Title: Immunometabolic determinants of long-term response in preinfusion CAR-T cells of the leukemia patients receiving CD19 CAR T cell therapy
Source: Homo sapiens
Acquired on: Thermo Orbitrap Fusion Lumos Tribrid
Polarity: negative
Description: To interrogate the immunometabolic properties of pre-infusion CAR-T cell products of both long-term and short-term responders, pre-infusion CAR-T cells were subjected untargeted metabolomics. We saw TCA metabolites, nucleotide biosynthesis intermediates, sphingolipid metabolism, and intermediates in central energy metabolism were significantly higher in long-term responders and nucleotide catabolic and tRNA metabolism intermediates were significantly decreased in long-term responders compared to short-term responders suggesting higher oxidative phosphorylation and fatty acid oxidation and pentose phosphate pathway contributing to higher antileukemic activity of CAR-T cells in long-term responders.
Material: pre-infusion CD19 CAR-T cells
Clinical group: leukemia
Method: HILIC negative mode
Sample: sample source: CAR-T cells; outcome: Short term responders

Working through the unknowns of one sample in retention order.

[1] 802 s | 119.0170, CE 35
59.0135:999[C2H3O2- (C2H4S lost)]
Assignment: C4H7O2S-; most likely C4H8O2S as [M-H]-. No structure assigned. A better scan would help confirm this.
Candidates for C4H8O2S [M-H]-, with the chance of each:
3-(Methylthio)propionic acid, CSCCC(=O)O: 25%
2-sulfanylethyl acetate, CC(=O)OCCS: 3%
something else: 72%

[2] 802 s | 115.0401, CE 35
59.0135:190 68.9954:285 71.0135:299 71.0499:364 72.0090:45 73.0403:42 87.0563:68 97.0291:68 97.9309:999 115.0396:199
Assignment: The ion is C5H7O3-. A better scan would help confirm this. The spectrum may be mixed.

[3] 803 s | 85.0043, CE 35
54.2092:19 57.9931:77[CNO2- (HCN lost)] 80.9816:20 85.0040:999[C2HN2O2- precursor]
Assignment: C2HN2O2-; most likely C2H2N2O2 as [M-H]-. No structure assigned.

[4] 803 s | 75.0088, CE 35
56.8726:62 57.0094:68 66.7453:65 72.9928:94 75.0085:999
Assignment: The ion is C2H3O3-.

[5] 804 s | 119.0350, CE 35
59.0135:999[C2H3O2- (C2H4O2 lost)]
Assignment: The ion is C4H7O4-. A better scan would help confirm this. The spectrum may be mixed.

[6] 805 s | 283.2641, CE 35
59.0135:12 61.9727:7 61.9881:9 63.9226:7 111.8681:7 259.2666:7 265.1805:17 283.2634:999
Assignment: Best ion formula, uncertain: C18H35O2-.

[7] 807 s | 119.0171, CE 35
59.0135:999[C2H3O2- (C2H4S lost)]
Assignment: C4H7O2S-; most likely C4H8O2S as [M-H]-. No structure assigned.
Candidates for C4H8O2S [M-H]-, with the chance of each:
3-(Methylthio)propionic acid, CSCCC(=O)O: 16%
2-sulfanylethyl acetate, CC(=O)OCCS: 3%
something else: 81%

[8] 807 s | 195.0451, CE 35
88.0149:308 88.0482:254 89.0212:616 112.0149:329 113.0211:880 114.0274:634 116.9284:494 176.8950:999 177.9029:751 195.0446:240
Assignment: Best ion formula, uncertain: C5H11N2O4S-. The call may need more than this one scan. Some main peaks are unassigned, so the spectrum may be mixed.

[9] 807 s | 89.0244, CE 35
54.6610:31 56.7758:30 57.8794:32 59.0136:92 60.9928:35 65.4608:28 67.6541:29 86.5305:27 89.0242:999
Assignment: C3H5O3-; most likely C3H6O3 as [M-H]-. No structure assigned.

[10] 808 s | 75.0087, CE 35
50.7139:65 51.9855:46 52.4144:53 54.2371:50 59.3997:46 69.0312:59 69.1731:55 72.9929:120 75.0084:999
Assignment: C2H3O3-; most likely C2H4O3 as [M-H]-. No structure assigned.

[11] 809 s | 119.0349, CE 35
59.0135:999[C2H3O2- (C2H4O2 lost)]
Assignment: The ion is C4H7O4-. The spectrum may be mixed.

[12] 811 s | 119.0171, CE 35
59.0135:999[C2H3O2- (C2H4S lost)]
Assignment: C4H7O2S-; most likely C4H8O2S as [M-H]-. No structure assigned.
Candidates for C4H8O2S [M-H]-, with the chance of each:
3-(Methylthio)propionic acid, CSCCC(=O)O: 16%
2-sulfanylethyl acetate, CC(=O)OCCS: 3%
something else: 81%

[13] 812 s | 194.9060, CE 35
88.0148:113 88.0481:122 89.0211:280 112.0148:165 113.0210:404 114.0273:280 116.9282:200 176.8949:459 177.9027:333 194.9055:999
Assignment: Reads as metal adduct ion. The spectrum may be mixed.

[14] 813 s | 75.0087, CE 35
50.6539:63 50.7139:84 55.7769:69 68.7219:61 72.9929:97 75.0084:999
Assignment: The ion is C2H3O3-. A better scan would help confirm this.

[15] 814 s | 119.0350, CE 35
59.0136:999[C2H3O2- (C2H4O2 lost)]
Assignment: The ion is C4H7O4-. The spectrum may be mixed.

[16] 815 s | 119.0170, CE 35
59.0135:999[C2H3O2- (C2H4S lost)]
Assignment: C4H7O2S-; most likely C4H8O2S as [M-H]-. No structure assigned.
Candidates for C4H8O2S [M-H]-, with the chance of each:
3-(Methylthio)propionic acid, CSCCC(=O)O: 16%
2-sulfanylethyl acetate, CC(=O)OCCS: 3%
something else: 81%

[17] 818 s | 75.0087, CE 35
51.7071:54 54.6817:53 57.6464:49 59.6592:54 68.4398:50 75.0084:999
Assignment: The ion is C2H3O3-. A better scan would help confirm this.

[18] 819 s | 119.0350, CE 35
59.0135:999[C2H3O2- (C2H4O2 lost)]
Assignment: The ion is C4H7O4-. The spectrum may be mixed.

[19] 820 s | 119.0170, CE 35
59.0135:999[C2H3O2- (C2H4S lost)]
Assignment: C4H7O2S-; most likely C4H8O2S as [M-H]-. No structure assigned.
Candidates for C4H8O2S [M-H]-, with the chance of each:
3-(Methylthio)propionic acid, CSCCC(=O)O: 16%
2-sulfanylethyl acetate, CC(=O)OCCS: 3%
something else: 81%

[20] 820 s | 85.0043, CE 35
50.7141:17 57.1416:18 57.9932:80[CNO2- (HCN lost)] 68.0016:15[C2N2O-•] 68.6541:15 70.7224:15 75.1818:15 85.0041:999[C2HN2O2- precursor]
Assignment: C2HN2O2-; most likely C2H2N2O2 as [M-H]-. No structure assigned.
Candidates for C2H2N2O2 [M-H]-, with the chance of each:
1-cyano-N-hydroxyformamide, N#CC(=O)NO: 31%
Furoxan, [O-][n+]1ccno1: 7%
something else: 62%

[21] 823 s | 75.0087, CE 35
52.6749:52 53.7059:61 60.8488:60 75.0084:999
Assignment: The ion is C2H3O3-. A better scan would help confirm this.

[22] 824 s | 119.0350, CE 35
59.0135:999[C2H3O2- (C2H4O2 lost)]
Assignment: The ion is C4H7O4-. The spectrum may be mixed.

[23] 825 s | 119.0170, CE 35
59.0135:999[C2H3O2- (C2H4S lost)]
Assignment: C4H7O2S-; most likely C4H8O2S as [M-H]-. No structure assigned.
Candidates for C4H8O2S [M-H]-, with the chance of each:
3-(Methylthio)propionic acid, CSCCC(=O)O: 16%
2-sulfanylethyl acetate, CC(=O)OCCS: 3%
something else: 81%

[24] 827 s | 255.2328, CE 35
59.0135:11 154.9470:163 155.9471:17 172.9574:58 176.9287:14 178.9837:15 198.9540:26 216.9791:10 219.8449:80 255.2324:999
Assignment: The ion is C16H31O2-.

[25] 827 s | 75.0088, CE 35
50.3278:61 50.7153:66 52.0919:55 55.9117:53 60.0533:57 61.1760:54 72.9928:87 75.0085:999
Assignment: C2H3O3-; most likely C2H4O3 as [M-H]-. No structure assigned.

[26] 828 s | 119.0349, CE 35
59.0135:999[C2H3O2- (C2H4O2 lost)]
Assignment: The ion is C4H7O4-. The spectrum may be mixed.

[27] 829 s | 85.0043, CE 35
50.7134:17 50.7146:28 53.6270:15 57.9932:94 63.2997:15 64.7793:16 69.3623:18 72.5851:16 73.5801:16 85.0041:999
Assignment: The ion is C2HN2O2-. A better scan would help confirm this.

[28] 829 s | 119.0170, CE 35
59.0135:999[C2H3O2- (C2H4S lost)]
Assignment: C4H7O2S-; most likely C4H8O2S as [M-H]-. No structure assigned.
Candidates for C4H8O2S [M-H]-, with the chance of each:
3-(Methylthio)propionic acid, CSCCC(=O)O: 16%
2-sulfanylethyl acetate, CC(=O)OCCS: 3%
something else: 81%

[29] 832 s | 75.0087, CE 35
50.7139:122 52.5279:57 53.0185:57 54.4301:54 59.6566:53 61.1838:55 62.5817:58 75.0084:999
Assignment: The ion is C2H3O3-. A better scan would help confirm this.

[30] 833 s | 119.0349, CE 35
59.0135:999[C2H3O2- (C2H4O2 lost)]
Assignment: The ion is C4H7O4-. The spectrum may be mixed.

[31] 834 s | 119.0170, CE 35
59.0135:999[C2H3O2- (C2H4S lost)]
Assignment: C4H7O2S-; most likely C4H8O2S as [M-H]-. No structure assigned.
Candidates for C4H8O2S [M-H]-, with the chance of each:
3-(Methylthio)propionic acid, CSCCC(=O)O: 16%
2-sulfanylethyl acetate, CC(=O)OCCS: 3%
something else: 81%

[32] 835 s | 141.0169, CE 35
59.0135:999[C2H3O2- (C2H3NaO2 lost)]
Assignment: C4H6NaO4-; most likely C4H8O4 as [M+Na-2H]-. No structure assigned. Another ion of the same compound would help confirm this.

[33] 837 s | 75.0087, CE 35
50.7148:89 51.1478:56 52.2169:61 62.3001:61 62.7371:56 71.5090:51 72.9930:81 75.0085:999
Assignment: The ion is C2H3O3-. A better scan would help confirm this.

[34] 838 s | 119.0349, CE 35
59.0136:999[C2H3O2- (C2H4O2 lost)]
Assignment: The ion is C4H7O4-. The spectrum may be mixed.
